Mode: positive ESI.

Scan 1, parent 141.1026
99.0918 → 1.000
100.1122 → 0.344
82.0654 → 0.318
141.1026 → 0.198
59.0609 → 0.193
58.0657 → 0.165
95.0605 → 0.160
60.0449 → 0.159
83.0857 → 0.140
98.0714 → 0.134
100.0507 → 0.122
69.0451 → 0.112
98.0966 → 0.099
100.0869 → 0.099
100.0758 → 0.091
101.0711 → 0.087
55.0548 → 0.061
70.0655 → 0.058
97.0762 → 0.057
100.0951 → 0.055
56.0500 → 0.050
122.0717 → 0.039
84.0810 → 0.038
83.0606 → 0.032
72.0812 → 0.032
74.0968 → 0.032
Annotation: Ion C7H13N2O+, likely [M+H]+ of C7H12N2O; structure open. (p = 0.85). Retention 493 s.
Peaks:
141.1026: C7H13N2O+ (precursor)
101.0711: C4H9N2O+ (loss of C3H4)
100.0758: C5H10NO+ (loss of C2H3N)
99.0918: C5H11N2+ (loss of C2H2O)
98.0966: C6H12N+ (loss of HNCO)
97.0762: C5H9N2+ (loss of C2H4O)
95.0605: C5H7N2+ (loss of C2H6O)
83.0857: C6H11+ (loss of CH2N2O)
82.0654: C5H8N+ (loss of C2H5NO)
70.0655: C4H8N+ (loss of C3H5NO)
69.0451: C3H5N2+ (loss of C4H8O)
60.0449: C2H6NO+ (loss of C5H7N)
59.0609: C2H7N2+ (loss of C5H6O)
58.0657: C3H8N+ (loss of C4H5NO)
56.0500: C3H6N+ (loss of C4H7NO)
55.0548: C4H7+ (loss of C3H6N2O)

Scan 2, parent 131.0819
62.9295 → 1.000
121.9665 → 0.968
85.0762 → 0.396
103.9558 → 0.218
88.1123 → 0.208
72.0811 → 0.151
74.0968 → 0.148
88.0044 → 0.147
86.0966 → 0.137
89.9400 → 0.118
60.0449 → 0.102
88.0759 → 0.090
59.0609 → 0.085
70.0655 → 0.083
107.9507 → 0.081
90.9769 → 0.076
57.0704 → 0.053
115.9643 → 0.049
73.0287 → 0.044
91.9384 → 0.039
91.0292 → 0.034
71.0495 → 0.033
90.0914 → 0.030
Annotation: Ion formula probably C5H11N2O2+. Much of the strong signal is not assigned to this ion. Retention 493 s.

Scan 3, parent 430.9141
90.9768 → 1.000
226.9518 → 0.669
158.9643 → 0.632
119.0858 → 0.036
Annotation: Reads as salt cluster ion (C6H6O12Na7+). (p = 0.84). Retention 496 s.

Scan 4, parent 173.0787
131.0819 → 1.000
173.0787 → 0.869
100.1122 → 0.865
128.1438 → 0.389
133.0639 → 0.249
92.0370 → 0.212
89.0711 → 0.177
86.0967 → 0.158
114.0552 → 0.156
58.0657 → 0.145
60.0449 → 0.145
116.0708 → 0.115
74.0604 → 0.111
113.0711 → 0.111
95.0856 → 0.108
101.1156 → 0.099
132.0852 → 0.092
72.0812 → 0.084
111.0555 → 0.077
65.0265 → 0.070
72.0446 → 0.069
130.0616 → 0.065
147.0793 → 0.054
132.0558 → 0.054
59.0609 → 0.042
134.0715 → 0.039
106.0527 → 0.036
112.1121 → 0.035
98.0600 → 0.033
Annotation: By mass alone: 131.0819 C5H11N2O2+, 116.0708 C5H10NO2+, 114.0552 C5H8NO2+, 113.0711 C5H9N2O+, 111.0555 C5H7N2O+. No formula scored well. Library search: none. Retention 494 s.

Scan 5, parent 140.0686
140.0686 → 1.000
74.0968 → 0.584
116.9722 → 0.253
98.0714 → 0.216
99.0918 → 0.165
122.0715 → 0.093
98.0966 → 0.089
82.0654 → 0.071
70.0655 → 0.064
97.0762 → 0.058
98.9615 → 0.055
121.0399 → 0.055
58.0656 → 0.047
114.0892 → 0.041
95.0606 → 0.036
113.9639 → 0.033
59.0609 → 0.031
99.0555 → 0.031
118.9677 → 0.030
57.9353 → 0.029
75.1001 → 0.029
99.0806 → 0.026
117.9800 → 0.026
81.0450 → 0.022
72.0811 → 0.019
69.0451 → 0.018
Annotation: By mass alone: 99.0555 C4H7N2O+, 98.0714 C4H8N3+, 95.0606 C5H7N2+, 70.0655 C4H8N+, 59.0609 C2H7N2+, 58.0656 C3H8N+. No formula scored well. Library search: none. Retention 496 s.

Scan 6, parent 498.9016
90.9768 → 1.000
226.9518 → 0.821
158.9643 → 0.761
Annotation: Reads as salt cluster ion (C7H3O10F6Na6+). (p = 0.96). Retention 497 s.

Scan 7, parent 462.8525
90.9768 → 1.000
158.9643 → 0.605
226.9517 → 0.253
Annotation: Reads as salt cluster ion (C4H8O10Cl2Na6K+). (p = 0.87). Retention 494 s.

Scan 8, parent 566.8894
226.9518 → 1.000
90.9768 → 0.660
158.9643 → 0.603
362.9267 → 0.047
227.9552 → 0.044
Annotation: Reads as inorganic or metal-containing ion. (p = 0.80). Retention 496 s.

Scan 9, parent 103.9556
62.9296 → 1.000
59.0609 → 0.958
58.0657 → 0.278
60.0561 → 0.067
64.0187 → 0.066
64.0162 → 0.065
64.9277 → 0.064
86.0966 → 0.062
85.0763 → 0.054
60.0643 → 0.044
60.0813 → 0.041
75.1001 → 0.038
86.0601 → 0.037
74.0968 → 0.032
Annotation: No formula scored well. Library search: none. Retention 497 s.

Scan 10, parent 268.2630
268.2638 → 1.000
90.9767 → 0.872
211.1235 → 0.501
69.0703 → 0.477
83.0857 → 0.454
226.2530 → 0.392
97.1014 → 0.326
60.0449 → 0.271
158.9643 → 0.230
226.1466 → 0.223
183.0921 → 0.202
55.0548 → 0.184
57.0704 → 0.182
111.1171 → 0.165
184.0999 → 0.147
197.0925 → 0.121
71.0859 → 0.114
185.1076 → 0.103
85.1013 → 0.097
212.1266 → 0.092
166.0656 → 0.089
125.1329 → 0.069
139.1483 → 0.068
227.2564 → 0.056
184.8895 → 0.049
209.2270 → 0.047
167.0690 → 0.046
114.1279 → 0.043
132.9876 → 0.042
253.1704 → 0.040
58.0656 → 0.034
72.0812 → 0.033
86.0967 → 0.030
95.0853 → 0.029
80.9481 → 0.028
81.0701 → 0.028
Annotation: Ion formula probably C17H34NO+. (p = 0.80). Retention 493 s.
Possible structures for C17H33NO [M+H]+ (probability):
N-[(E)-pentadec-2-enyl]acetamide, CCCCCCCCCCCCC=CCNC(C)=O 20%
not listed 80%
Peaks:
268.2638: C17H34NO+ (precursor)
226.2530: C15H32N+ (loss of C2H2O)
209.2270: C15H29+ (loss of C2H5NO)
139.1483: C10H19+
125.1329: C9H17+
114.1279: C7H16N+
111.1171: C8H15+
97.1014: C7H13+
85.1013: C6H13+
83.0857: C6H11+
71.0859: C5H11+
69.0703: C5H9+
60.0449: C2H6NO+
57.0704: C4H9+
55.0548: C4H7+

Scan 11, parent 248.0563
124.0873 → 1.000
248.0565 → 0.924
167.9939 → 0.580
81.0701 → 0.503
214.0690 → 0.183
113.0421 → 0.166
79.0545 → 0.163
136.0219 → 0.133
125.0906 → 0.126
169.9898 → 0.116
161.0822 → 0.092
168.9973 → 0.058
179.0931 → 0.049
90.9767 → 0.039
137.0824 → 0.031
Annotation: Neutral losses: H2S to 214.0690. By mass alone: 79.0545 C6H7+. No formula scored well. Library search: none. Retention 494 s.

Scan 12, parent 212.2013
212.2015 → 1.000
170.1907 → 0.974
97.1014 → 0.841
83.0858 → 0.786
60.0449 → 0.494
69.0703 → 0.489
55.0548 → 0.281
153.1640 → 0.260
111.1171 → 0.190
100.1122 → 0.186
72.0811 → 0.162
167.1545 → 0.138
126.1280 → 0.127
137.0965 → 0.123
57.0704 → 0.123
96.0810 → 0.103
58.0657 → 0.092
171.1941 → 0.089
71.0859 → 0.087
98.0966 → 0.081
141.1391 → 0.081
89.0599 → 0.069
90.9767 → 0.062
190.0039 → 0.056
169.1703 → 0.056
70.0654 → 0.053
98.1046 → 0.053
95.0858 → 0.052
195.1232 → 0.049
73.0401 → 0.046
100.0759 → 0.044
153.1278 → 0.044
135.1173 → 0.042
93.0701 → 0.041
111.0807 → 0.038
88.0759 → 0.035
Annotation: Ion C13H26NO+, likely [M+H]+ of C13H25NO; structure open. (p = 0.75). Retention 495 s.
Possible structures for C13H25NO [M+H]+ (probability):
N-[(E)-undec-2-enyl]acetamide, CCCCCCCCC=CCNC(C)=O 18%
not listed 82%
Peaks:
212.2015: C13H26NO+ (precursor)
170.1907: C11H24N+ (loss of C2H2O)
153.1640: C11H21+ (loss of C2H5NO)
153.1278: C10H17O+ (loss of C3H9N)
135.1173: C10H15+ (loss of C3H11NO)
126.1280: C8H16N+ (loss of C5H10O)
111.1171: C8H15+
100.1122: C6H14N+
100.0759: C5H10NO+
98.0966: C6H12N+
97.1014: C7H13+
96.0810: C6H10N+
95.0858: C7H11+
93.0701: C7H9+
83.0858: C6H11+
72.0811: C4H10N+
71.0859: C5H11+
70.0654: C4H8N+
69.0703: C5H9+
60.0449: C2H6NO+
58.0657: C3H8N+
57.0704: C4H9+
55.0548: C4H7+

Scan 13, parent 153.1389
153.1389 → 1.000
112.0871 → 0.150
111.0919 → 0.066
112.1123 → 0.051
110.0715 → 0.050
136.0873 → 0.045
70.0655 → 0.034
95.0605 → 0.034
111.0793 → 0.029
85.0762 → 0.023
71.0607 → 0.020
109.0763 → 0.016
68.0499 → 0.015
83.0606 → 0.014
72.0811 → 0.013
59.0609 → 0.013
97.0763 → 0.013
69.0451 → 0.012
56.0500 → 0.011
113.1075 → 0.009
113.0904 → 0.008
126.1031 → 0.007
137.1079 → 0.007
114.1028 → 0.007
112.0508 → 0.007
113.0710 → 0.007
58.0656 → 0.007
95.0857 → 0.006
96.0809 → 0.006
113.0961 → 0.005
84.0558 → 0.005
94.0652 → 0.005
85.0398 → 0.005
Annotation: The ion is C9H17N2+. Retention 493 s.

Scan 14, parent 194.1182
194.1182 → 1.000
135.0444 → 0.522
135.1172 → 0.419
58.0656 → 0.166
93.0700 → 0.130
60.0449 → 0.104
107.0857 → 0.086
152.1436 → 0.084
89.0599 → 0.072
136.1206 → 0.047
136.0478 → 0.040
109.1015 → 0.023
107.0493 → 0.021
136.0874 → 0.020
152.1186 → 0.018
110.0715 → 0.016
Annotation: Ion formula probably C11H16NO2+. (p = 0.80). Retention 495 s.
Possible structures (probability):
(3-carboxyphenyl)methyl-trimethylazanium, C[N+](C)(C)Cc1cccc(C(=O)O)c1 as [M]+ 30%
(4-carboxyphenyl)methyl-trimethylazanium, C[N+](C)(C)Cc1ccc(C(=O)O)cc1 as [M]+ 17%
1,3-Benzodioxolylbutanamine, CCC(N)Cc1ccc2c(c1)OCO2 as [M+H]+ 7%
not listed 46%
Peaks:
194.1182: C11H16NO2+ (precursor)
135.1172: C10H15+ (loss of CHNO2)
135.0444: C8H7O2+ (loss of C3H9N)
109.1015: C8H13+ (loss of C3H3NO2)
107.0857: C8H11+ (loss of C3H5NO2)
93.0700: C7H9+
60.0449: C2H6NO+
58.0656: C3H8N+

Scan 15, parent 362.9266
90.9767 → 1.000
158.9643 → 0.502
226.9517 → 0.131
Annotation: Reads as salt cluster ion (C5H5O10Na6+). (p = 0.94). Retention 495 s.

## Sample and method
Instrument: Q Exactive
Run type: blank
Title: U19 T1000 Serum Untargeted Metabolomics
Keywords: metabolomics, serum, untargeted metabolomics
